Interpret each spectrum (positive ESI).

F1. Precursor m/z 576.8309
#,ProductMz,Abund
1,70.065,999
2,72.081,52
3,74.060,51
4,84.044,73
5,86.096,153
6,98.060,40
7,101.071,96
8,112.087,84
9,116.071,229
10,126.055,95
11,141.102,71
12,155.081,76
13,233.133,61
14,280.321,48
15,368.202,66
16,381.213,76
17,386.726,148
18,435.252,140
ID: Fragments with one fitting formula: 155.081 C7H11N2O2+, 141.102 C7H13N2O+, 126.055 C6H8NO2+, 116.071 C5H10NO2+, 112.087 C5H10N3+, 101.071 C4H9N2O+, 86.096 C5H12N+, 84.044 C4H6NO+, 74.060 C3H8NO+, 72.081 C4H10N+, 70.065 C4H8N+. Possible markers: 86.096 (leucine or isoleucine immonium), 70.065 (proline immonium). It comes off at 223 s.

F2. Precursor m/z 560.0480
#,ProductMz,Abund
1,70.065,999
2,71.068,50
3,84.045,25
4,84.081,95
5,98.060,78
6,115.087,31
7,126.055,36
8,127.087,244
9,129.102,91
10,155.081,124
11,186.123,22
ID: Formula candidates: C15H18N3O20+ (score 0.11, explains 78%). Fragments with one fitting formula: 155.081 C7H11N2O2+, 129.102 C6H13N2O+, 127.087 C6H11N2O+, 98.060 C5H8NO+, 84.081 C5H10N+, 70.065 C4H8N+. Possible markers: 70.065 (proline immonium). It comes off at 181 s.

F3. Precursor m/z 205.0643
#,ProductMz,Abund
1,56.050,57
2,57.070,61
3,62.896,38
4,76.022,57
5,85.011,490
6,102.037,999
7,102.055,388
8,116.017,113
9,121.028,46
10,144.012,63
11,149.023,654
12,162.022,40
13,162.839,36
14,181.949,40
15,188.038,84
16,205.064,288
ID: C7H13N2O3S+; most likely C7H12N2O3S as [M+H]+. No structure assigned. Class: Carboxylic acids and derivatives. (p = 0.75). It comes off at 65 s.
Annotated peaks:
m/z 205.064 C7H13N2O3S+ (precursor)
m/z 188.038 C7H10NO3S+ (NH3 lost)
m/z 144.012 C5H6NO2S+ (C2H7NO lost)
m/z 121.028 C7H5O2+ (H8N2OS lost)
m/z 116.017 C4H6NOS+ (C3H7NO2 lost)
m/z 102.055 C4H8NO2+
m/z 102.037 C4H8NS+
m/z 85.011 C4H5S+
m/z 76.022 C2H6NS+
m/z 57.070 C4H9+
m/z 56.050 C3H6N+
Ranked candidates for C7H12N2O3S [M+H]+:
24% 2-[(2-methyl-1,3-thiazolidine-4-carbonyl)amino]acetic acid, CC1NC(C(=O)NCC(=O)O)CS1
4% C=CSCC(N)C(=O)NCC(=O)O (in silico)
72% other

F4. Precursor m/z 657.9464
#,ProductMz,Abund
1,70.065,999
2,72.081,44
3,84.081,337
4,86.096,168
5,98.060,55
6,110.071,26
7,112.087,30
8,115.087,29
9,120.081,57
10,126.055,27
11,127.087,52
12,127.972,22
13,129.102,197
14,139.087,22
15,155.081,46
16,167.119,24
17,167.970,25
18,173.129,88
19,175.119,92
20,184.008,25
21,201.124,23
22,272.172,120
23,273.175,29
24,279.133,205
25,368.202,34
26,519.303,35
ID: Fragments with one fitting formula: 173.129 C8H17N2O2+, 129.102 C6H13N2O+, 127.087 C6H11N2O+, 120.081 C8H10N+, 98.060 C5H8NO+, 86.096 C5H12N+, 84.081 C5H10N+, 70.065 C4H8N+. Possible markers: 86.096 (leucine or isoleucine immonium), 84.081 (lysine or pipecolate immonium), 70.065 (proline immonium). It comes off at 237 s.

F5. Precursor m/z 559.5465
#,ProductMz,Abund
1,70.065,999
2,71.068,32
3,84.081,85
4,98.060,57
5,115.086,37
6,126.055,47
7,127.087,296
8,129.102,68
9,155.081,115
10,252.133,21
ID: Fragments with one fitting formula: 155.081 C7H11N2O2+, 129.102 C6H13N2O+, 127.087 C6H11N2O+, 98.060 C5H8NO+, 84.081 C5H10N+, 70.065 C4H8N+. Possible markers: 70.065 (proline immonium). It comes off at 180 s.

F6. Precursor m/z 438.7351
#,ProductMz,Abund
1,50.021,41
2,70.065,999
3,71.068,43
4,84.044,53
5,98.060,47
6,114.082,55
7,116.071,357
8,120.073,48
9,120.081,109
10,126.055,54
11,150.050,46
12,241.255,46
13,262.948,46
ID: Fragments with one fitting formula: 126.055 C6H8NO2+, 120.081 C8H10N+, 116.071 C5H10NO2+, 84.044 C4H6NO+, 70.065 C4H8N+. Possible markers: 70.065 (proline immonium). It comes off at 242 s.

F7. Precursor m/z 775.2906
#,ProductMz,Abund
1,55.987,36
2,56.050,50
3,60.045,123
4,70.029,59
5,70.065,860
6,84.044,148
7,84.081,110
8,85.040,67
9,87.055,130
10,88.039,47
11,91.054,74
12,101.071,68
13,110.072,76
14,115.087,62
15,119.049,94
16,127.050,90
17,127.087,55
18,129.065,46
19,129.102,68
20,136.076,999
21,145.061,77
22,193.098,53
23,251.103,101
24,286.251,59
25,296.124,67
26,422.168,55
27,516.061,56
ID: Best ion formula, uncertain: C33H43N8O14+. (p = 0.69). It comes off at 192 s.
Annotated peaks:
m/z 422.168 C18H24N5O7+
m/z 296.124 C13H18N3O5+
m/z 193.098 C10H13N2O2+
m/z 145.061 C5H9N2O3+
m/z 136.076 C8H10NO+
m/z 129.102 C6H13N2O+
m/z 129.065 C5H9N2O2+
m/z 127.087 C6H11N2O+
m/z 127.050 C5H7N2O2+
m/z 119.049 C8H7O+
m/z 115.087 C5H11N2O+
m/z 110.072 C5H8N3+
m/z 101.071 C4H9N2O+
m/z 91.054 C7H7+
m/z 88.039 C3H6NO2+
m/z 87.055 C3H7N2O+
m/z 85.040 C3H5N2O+
m/z 84.081 C5H10N+
m/z 84.044 C4H6NO+
m/z 70.065 C4H8N+
m/z 70.029 C3H4NO+
m/z 60.045 C2H6NO+
m/z 56.050 C3H6N+

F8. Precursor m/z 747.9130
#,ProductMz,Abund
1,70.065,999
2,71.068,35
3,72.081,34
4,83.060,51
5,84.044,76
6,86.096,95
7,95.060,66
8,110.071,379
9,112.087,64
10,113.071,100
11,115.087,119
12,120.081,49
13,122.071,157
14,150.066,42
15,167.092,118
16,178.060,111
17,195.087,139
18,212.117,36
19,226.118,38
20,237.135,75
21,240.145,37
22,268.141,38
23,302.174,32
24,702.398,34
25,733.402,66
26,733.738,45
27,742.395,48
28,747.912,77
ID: Fragments with one fitting formula: 167.092 C7H11N4O+, 122.071 C6H8N3+, 115.087 C5H11N2O+, 113.071 C5H9N2O+, 112.087 C5H10N3+, 110.071 C5H8N3+, 95.060 C5H7N2+, 86.096 C5H12N+, 84.044 C4H6NO+, 83.060 C4H7N2+, 70.065 C4H8N+. Possible markers: 110.071 (histidine immonium), 70.065 (proline immonium). It comes off at 256 s.

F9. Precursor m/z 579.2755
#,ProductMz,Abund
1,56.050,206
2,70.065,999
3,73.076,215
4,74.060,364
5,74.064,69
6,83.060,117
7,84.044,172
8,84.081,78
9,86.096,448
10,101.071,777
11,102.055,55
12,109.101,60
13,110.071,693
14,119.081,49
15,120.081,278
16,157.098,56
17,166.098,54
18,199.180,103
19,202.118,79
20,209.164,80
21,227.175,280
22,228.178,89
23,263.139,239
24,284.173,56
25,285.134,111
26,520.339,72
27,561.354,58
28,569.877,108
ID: Formula candidates: C24H40N6NaO9+ (score 0.18, explains 91%). Fragments with one fitting formula: 166.098 C8H12N3O+, 157.098 C7H13N2O2+, 120.081 C8H10N+, 110.071 C5H8N3+, 109.101 C8H13+, 102.055 C4H8NO2+, 101.071 C4H9N2O+, 86.096 C5H12N+, 84.081 C5H10N+, 84.044 C4H6NO+, 83.060 C4H7N2+, 74.060 C3H8NO+, 73.076 C3H9N2+, 70.065 C4H8N+, 56.050 C3H6N+. Possible markers: 120.081 (phenylalanine immonium), 110.071 (histidine immonium), 86.096 (leucine or isoleucine immonium). It comes off at 215 s.

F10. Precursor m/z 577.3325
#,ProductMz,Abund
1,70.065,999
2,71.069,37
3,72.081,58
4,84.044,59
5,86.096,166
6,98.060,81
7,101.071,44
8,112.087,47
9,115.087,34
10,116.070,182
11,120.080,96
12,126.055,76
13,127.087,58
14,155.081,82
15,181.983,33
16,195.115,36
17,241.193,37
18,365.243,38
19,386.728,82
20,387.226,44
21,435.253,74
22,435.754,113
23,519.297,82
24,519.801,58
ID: Fragments with one fitting formula: 155.081 C7H11N2O2+, 127.087 C6H11N2O+, 126.055 C6H8NO2+, 120.080 C8H10N+, 116.070 C5H10NO2+, 98.060 C5H8NO+, 86.096 C5H12N+, 84.044 C4H6NO+, 72.081 C4H10N+, 70.065 C4H8N+. Possible markers: 86.096 (leucine or isoleucine immonium), 70.065 (proline immonium). It comes off at 224 s.

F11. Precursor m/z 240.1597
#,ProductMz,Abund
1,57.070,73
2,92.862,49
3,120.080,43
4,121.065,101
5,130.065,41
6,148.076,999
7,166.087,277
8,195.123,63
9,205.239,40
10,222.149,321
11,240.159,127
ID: [M+H]+ of C13H21NO3: Salbutamol, CC(C)(C)NCC(O)c1ccc(O)c(CO)c1. Much of the strong signal is not assigned to this ion. It comes off at 76 s.

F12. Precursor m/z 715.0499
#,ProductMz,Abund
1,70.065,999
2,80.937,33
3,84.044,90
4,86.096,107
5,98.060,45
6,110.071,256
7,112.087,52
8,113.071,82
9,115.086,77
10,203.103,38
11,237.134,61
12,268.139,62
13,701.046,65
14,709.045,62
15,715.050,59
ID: Fragments with one fitting formula: 113.071 C5H9N2O+, 112.087 C5H10N3+, 110.071 C5H8N3+, 86.096 C5H12N+, 84.044 C4H6NO+, 70.065 C4H8N+. Possible markers: 110.071 (histidine immonium), 70.065 (proline immonium). It comes off at 244 s.

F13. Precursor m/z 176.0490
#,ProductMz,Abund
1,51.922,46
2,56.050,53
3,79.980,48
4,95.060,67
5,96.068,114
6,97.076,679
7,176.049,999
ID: C5H10N3O2S+; most likely C5H9N3O2S as [M+H]+. No structure assigned. (p = 0.88). It comes off at 83 s.
Annotated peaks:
m/z 176.049 C5H10N3O2S+ (precursor)
m/z 97.076 C5H9N2+ (HNO2S lost)
m/z 95.060 C5H7N2+ (H3NO2S lost)
m/z 56.050 C3H6N+
Ranked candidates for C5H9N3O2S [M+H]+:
16% 1-methyl-2H-pyrazine-3-sulfonamide, CN1C=CN=C(S(N)(=O)=O)C1
6% 2,4-dimethylimidazole-1-sulfonamide, Cc1cn(S(N)(=O)=O)c(C)n1
78% other

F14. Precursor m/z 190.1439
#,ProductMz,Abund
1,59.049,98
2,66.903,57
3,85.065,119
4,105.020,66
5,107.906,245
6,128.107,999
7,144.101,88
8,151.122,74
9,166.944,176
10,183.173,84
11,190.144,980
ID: C9H20NO3+; most likely C9H19NO3 as [M+H]+. No structure assigned. This scan alone may not settle the call. (p = 0.83). It comes off at 82 s.
Annotated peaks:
m/z 190.144 C9H20NO3+ (precursor)
m/z 144.101 C7H14NO2+ (C2H6O lost)
m/z 128.107 C7H14NO+ (C2H6O2 lost)
m/z 85.065 C5H9O+
m/z 59.049 C3H7O+

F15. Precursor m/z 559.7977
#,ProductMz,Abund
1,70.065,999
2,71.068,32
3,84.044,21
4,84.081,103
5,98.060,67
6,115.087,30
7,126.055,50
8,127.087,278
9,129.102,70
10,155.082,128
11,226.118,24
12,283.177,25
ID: Fragments with one fitting formula: 155.082 C7H11N2O2+, 129.102 C6H13N2O+, 127.087 C6H11N2O+, 98.060 C5H8NO+, 84.081 C5H10N+, 70.065 C4H8N+. Possible markers: 70.065 (proline immonium). It comes off at 180 s.

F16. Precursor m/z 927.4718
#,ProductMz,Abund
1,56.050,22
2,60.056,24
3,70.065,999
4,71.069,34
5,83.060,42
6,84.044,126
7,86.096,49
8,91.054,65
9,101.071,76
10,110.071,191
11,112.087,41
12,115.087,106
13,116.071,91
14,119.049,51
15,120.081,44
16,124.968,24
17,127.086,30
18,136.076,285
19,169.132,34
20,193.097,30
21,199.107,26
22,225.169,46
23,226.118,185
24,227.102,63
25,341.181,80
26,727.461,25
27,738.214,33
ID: Fragments with one fitting formula: 136.076 C8H10NO+, 116.071 C5H10NO2+, 115.087 C5H11N2O+, 110.071 C5H8N3+, 101.071 C4H9N2O+, 91.054 C7H7+, 84.044 C4H6NO+, 70.065 C4H8N+. Possible markers: 136.076 (tyrosine immonium), 110.071 (histidine immonium), 70.065 (proline immonium). It comes off at 250 s.

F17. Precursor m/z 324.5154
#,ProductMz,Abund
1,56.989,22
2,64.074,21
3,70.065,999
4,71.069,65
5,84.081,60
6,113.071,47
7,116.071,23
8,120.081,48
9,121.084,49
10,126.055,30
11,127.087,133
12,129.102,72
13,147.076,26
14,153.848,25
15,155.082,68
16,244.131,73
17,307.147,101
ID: Fragments with one fitting formula: 84.081 C5H10N+, 70.065 C4H8N+. Possible markers: 70.065 (proline immonium). It comes off at 185 s.

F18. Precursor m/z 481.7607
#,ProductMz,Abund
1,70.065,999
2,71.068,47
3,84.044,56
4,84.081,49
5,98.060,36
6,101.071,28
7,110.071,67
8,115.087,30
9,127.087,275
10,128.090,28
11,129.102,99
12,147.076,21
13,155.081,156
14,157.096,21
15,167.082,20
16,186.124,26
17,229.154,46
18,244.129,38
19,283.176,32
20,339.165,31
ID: Fragments with one fitting formula: 155.081 C7H11N2O2+, 129.102 C6H13N2O+, 127.087 C6H11N2O+, 110.071 C5H8N3+, 84.044 C4H6NO+, 70.065 C4H8N+. Possible markers: 70.065 (proline immonium). It comes off at 189 s.

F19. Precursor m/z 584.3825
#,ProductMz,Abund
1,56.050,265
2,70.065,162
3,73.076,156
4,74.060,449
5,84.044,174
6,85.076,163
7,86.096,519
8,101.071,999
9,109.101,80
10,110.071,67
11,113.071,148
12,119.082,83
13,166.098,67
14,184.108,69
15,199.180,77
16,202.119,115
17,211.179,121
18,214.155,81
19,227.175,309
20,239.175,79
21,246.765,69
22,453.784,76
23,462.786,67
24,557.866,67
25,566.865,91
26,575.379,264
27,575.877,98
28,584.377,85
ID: Fragments with one fitting formula: 166.098 C8H12N3O+, 119.082 C4H11N2O2+, 113.071 C5H9N2O+, 110.071 C5H8N3+, 109.101 C8H13+, 101.071 C4H9N2O+, 86.096 C5H12N+, 85.076 C4H9N2+, 84.044 C4H6NO+, 74.060 C3H8NO+, 73.076 C3H9N2+, 70.065 C4H8N+, 56.050 C3H6N+. Possible markers: 86.096 (leucine or isoleucine immonium), 84.044 (glutamate or glutamine fragment), 70.065 (proline immonium). It comes off at 235 s.

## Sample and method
Species: Homo sapiens
Mass spectrometer: Q Exactive
Treatment: after Trikafta
Clinical group: cystic fibrosis
Data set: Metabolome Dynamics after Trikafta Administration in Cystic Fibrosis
